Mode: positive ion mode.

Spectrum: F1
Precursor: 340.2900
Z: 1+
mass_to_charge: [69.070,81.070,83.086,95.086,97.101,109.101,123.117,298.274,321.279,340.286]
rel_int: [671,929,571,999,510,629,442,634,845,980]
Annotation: By mass alone: 123.117 C9H15+, 109.101 C8H13+, 97.101 C7H13+, 95.086 C7H11+, 83.086 C6H11+, 81.070 C6H9+, 69.070 C5H9+. Observed at 5.5 min.

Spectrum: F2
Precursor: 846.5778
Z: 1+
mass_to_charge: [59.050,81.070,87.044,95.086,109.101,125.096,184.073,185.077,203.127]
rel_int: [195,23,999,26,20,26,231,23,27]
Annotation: By mass alone: 87.044 C4H7O2+, 59.050 C3H7O+. Observed at 5.5 min.

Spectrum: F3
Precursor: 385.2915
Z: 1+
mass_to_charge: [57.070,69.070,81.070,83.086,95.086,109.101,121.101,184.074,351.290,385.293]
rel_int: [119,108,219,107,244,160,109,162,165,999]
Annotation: By mass alone: 109.101 C8H13+, 95.086 C7H11+, 83.086 C6H11+, 81.070 C6H9+, 69.070 C5H9+, 57.070 C4H9+. Observed at 5.5 min.

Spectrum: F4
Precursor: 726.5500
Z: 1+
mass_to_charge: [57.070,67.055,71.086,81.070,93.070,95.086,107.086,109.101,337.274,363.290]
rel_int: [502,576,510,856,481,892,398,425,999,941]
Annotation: Formula candidates: C41H76NO9+ (96% of fragment height). If right, neutral C41H75NO9, [M+H]+. Assuming C41H76NO9+: fragments: 363.290 C23H39O3+, 337.274 C21H37O3+, 109.101 C8H13+, 107.086 C8H11+, 95.086 C7H11+, 93.070 C7H9+, 81.070 C6H9+, 71.086 C5H11+, 67.055 C5H7+, 57.070 C4H9+. Observed at 5.5 min.

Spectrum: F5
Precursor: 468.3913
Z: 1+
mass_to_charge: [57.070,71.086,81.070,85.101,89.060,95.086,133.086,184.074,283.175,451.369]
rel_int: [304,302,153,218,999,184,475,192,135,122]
ion: ["C4H9+","C5H11+","C6H9+","C6H13+",null,"C7H11+",null,null,"C12H27O7+",null]
Annotation: Likely formula C24H50O7 ([M+NH4]+, ion C24H54NO7+). Observed at 5.5 min.
Structure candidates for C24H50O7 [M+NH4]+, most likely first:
  Hexaethylene glycol monododecyl ether, CCCCCCCCCCCCOCCOCCOCCOCCOCCOCCO, p=49%
  other, p=51%

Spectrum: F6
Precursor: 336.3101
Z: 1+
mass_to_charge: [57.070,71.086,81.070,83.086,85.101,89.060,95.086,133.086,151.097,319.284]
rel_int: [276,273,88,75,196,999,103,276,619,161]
ion: ["C4H9+","C5H11+","C6H9+","C6H11+","C6H13+",null,"C7H11+",null,"C6H15O4+","C18H39O4+ (NH3 lost)"]
Annotation: [M+NH4]+ of C18H38O4; probably Triethylene Glycol Monododecyl Ether, CCCCCCCCCCCCOCCOCCOCCO or a near isomer. Class: Organooxygen compounds. Observed at 5.5 min.
Structure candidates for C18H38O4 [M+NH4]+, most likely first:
  Triethylene Glycol Monododecyl Ether, CCCCCCCCCCCCOCCOCCOCCO, p=78%
  2-[2-[2-(10-methylundecoxy)ethoxy]ethoxy]ethanol, CC(C)CCCCCCCCCOCCOCCOCCO, p=3%
  other, p=19%

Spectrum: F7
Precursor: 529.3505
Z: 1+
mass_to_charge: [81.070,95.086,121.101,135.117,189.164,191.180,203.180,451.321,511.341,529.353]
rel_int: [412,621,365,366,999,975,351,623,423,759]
ion: ["C6H9+","C7H11+",null,"C10H15+","C14H21+","C14H23+","C15H23+",null,"C30H48NaO5+ (H2O lost)","C30H50NaO6+ precursor"]
Annotation: Likely formula C30H50O6 ([M+Na]+, ion C30H50NaO6+). A better scan would help confirm this. Observed at 5.6 min.

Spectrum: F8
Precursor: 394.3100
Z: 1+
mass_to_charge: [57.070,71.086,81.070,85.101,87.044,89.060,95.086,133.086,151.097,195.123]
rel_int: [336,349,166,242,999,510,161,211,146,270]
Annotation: By mass alone: 95.086 C7H11+, 89.060 C4H9O2+, 87.044 C4H7O2+, 85.101 C6H13+, 81.070 C6H9+, 71.086 C5H11+, 57.070 C4H9+. Observed at 5.5 min.

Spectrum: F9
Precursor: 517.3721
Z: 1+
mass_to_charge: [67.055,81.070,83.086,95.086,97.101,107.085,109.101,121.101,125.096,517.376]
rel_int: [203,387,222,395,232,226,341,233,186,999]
ion: ["C5H7+","C6H9+","C6H11+","C7H11+","C7H13+","C8H11+","C8H13+",null,null,"C28H53O8+ precursor"]
Annotation: Best ion formula, uncertain: C28H53O8+. A better scan would help confirm this. Observed at 5.5 min.

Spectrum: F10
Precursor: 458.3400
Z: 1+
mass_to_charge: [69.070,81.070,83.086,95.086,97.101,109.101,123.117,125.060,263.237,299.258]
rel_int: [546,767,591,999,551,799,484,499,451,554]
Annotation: Formula candidates: C25H49NO4P+ (96% of fragment height). If right, neutral C25H48NO4P, [M+H]+. Assuming C25H49NO4P+: fragment formulas: 263.237 C18H31O+, 123.117 C9H15+, 109.101 C8H13+, 97.101 C7H13+, 95.086 C7H11+, 83.086 C6H11+, 81.070 C6H9+, 69.070 C5H9+. Observed at 5.6 min.

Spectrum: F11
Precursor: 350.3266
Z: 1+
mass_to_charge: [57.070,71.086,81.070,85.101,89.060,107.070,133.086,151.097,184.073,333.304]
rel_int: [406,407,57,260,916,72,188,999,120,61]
ion: ["C4H9+","C5H11+","C6H9+","C6H13+",null,"C4H11O3+",null,"C6H15O4+",null,null]
Annotation: Tentatively 2-[2-(2-tridecoxyethoxy)ethoxy]ethanol, CCCCCCCCCCCCCOCCOCCOCCO or a related isomer (C19H40O4, [M+NH4]+). Class: Organooxygen compounds. Observed at 5.6 min.
Structure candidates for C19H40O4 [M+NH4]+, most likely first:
  2-[2-(2-tridecoxyethoxy)ethoxy]ethanol, CCCCCCCCCCCCCOCCOCCOCCO, p=57%
  2-[2-[2-(11-methyldodecoxy)ethoxy]ethoxy]ethanol, CC(C)CCCCCCCCCCOCCOCCOCCO, p=7%
  other, p=36%

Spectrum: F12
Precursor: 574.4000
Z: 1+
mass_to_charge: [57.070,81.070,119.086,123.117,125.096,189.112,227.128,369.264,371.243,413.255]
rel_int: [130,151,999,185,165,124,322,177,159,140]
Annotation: Formula candidates: C32H58NNaO4P+ (96% of fragment height). By mass alone: 123.117 C9H15+, 119.086 C9H11+, 81.070 C6H9+, 57.070 C4H9+. Observed at 5.5 min.

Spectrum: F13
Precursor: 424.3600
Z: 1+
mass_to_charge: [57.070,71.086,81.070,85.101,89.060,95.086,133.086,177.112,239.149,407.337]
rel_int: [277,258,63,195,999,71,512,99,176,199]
ion: ["C4H9+","C5H11+","C6H9+","C6H13+",null,"C7H11+",null,null,"C10H23O6+","C22H47O6+ (NH3 lost)"]
Annotation: Tentatively Laureth-5, CCCCCCCCCCCCOCCOCCOCCOCCOCCO or a related isomer (C22H46O6, [M+NH4]+). Class: Organooxygen compounds. Observed at 5.5 min.
Structure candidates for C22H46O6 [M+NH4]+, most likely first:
  Laureth-5, CCCCCCCCCCCCOCCOCCOCCOCCOCCO, p=68%
  CCCCCC(C)CCCCCOCCOCCOCCOCCOCCO, p=7%
  CCCCCCCCC(C)CCOCCOCCOCCOCCOCCO, p=6%
  CCCCCCC(C)CCCCOCCOCCOCCOCCOCCO, p=3%
  other, p=16%

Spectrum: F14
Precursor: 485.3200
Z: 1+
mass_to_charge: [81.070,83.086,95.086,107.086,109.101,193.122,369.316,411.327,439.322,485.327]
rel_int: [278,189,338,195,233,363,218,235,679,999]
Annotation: Formula candidates: C30H46O3P+ (100% of fragment height). By mass alone: 109.101 C8H13+, 107.086 C8H11+, 95.086 C7H11+, 83.086 C6H11+, 81.070 C6H9+. Observed at 5.5 min.

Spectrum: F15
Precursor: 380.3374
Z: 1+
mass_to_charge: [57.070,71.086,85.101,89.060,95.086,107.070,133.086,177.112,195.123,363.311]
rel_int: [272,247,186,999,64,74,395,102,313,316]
ion: ["C4H9+","C5H11+","C6H13+",null,"C7H11+","C4H11O3+",null,null,"C8H19O5+","C20H43O5+ (NH3 lost)"]
Annotation: [M+NH4]+ of C20H42O5; probably 3,6,9,12-Tetraoxatetracosan-1-ol, CCCCCCCCCCCCOCCOCCOCCOCCO or a near isomer. Class: Organooxygen compounds. Observed at 5.5 min.
Structure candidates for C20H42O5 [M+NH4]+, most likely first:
  3,6,9,12-Tetraoxatetracosan-1-ol, CCCCCCCCCCCCOCCOCCOCCOCCO, p=79%
  2-[2-[2-[2-(3-methylundecoxy)ethoxy]ethoxy]ethoxy]ethanol, CCCCCCCCC(C)CCOCCOCCOCCOCCO, p=6%
  other, p=15%

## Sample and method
Source: Homo sapiens
Acquired on: Q Exactive
Extract: ethanol-water (9:1)
Clinical group: healthy
Method: C18 positive ESI, Q Exactive
Material: vagina
Title: Amerindians UrbanizationGradient
